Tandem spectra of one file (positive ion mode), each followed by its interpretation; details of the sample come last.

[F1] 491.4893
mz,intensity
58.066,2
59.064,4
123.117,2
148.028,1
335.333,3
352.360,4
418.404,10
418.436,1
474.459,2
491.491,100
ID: Fragments with one fitting formula: 123.117 C9H15+, 58.066 C3H8N+. tR 5.0 min.

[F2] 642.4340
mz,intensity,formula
105.070,14,C8H9+
385.291,4,
505.364,7,
625.409,100,C38H57O7+ (NH3 lost)
642.435,53,precursor
ID: Ion formula probably C38H60NO7+. (p = 0.51). tR 5.0 min.
Chance of each structure for C38H56O7 [M+NH4]+: CCCCCCCCCCCCCCCC(=O)OCC(O)C1OC(c2ccc(C)cc2)OC2COC(c3ccc(C)cc3)OC21 (in silico), p=10% | not listed, p=90%

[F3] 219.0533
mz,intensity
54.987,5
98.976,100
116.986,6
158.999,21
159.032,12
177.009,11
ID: Reads as metal adduct ion. (p = 0.60). tR 5.1 min.

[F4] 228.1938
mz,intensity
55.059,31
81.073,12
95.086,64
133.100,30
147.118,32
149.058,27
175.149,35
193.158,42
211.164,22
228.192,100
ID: Mass differences fit H2O + NH3 to 193.158. Ranked ion formulas (unconfirmed): C13H26NO2+ 0.53. Top candidate: [M+H]+ of C13H25NO2. Under C13H26NO2+: peaks explained: 193.158 C13H21O+, 175.149 C13H19+, 95.086 C7H11+. tR 5.1 min.

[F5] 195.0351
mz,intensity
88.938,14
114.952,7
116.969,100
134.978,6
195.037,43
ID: Reads as inorganic or metal-containing ion. (p = 0.80). tR 5.1 min.

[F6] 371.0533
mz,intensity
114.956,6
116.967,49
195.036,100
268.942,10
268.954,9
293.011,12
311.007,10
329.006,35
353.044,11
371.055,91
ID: Reads as metal adduct ion. (p = 0.78). tR 5.1 min.

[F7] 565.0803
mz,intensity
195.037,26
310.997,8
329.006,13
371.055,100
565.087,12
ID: Ranked ion formulas (unconfirmed): C16H27N2O16P2+ 0.09. tR 5.1 min.

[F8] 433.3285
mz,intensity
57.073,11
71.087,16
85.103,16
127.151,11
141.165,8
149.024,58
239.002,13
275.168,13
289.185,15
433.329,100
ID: The ion is C27H45O4+. A better scan would help confirm this. tR 5.2 min.

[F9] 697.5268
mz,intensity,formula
430.371,4,
503.455,48,
514.457,15,
638.451,23,C34H66NNaO6P+ (C3H9N lost)
697.522,100,precursor
ID: C37H75N2NaO6P+; most likely C37H75N2O6P as [M+Na]+. No structure assigned. (p = 0.85). tR 5.2 min.

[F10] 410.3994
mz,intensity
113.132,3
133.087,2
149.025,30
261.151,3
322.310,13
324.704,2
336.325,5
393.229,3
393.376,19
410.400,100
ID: Mass differences fit NH3 to 393.376. Fragments with one fitting formula: 133.087 C6H13O3+, 113.132 C8H17+. tR 5.3 min.

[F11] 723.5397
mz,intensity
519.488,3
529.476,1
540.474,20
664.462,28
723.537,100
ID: The ion is C39H77N2NaO6P+. tR 5.3 min.

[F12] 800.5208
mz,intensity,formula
217.019,1,
411.044,3,
412.051,4,
595.476,1,
606.078,2,
617.454,18,
741.448,21,C41H67NaO8P+ (C3H9N lost)
742.538,2,
783.609,2,
800.519,100,precursor
ID: Tentatively the lipid PC 36:6 (C44H76NO8P, [M+Na]+). A better scan would help confirm this. (p = 0.55). tR 5.4 min.

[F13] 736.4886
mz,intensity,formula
184.073,7,C5H15NO4P+
282.282,8,
340.295,5,
475.009,17,
550.490,5,
595.467,100,
719.537,18,
ID: Ion formula probably C41H71NO8P+. (p = 0.81). tR 5.5 min.

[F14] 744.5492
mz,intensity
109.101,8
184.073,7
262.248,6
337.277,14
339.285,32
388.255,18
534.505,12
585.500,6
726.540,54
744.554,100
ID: Mass differences fit H2O to 726.540. Fragments with one fitting formula: 109.101 C8H13+. tR 5.5 min.

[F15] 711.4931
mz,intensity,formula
59.063,4,
444.368,1,C25H50NO5+
517.472,12,C33H61N2O2+
528.467,7,
652.461,14,C40H62NO6+ (C2H5NO lost)
711.500,100,precursor
ID: Ion formula probably C42H67N2O7+. This ion alone may not settle the call. (p = 0.81). tR 5.5 min.

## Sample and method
Source: Mus musculus
Run details: method: positive ion mode; genotype: db/db diabetic; health: diabetic; material: Sciatic Nerve
Title: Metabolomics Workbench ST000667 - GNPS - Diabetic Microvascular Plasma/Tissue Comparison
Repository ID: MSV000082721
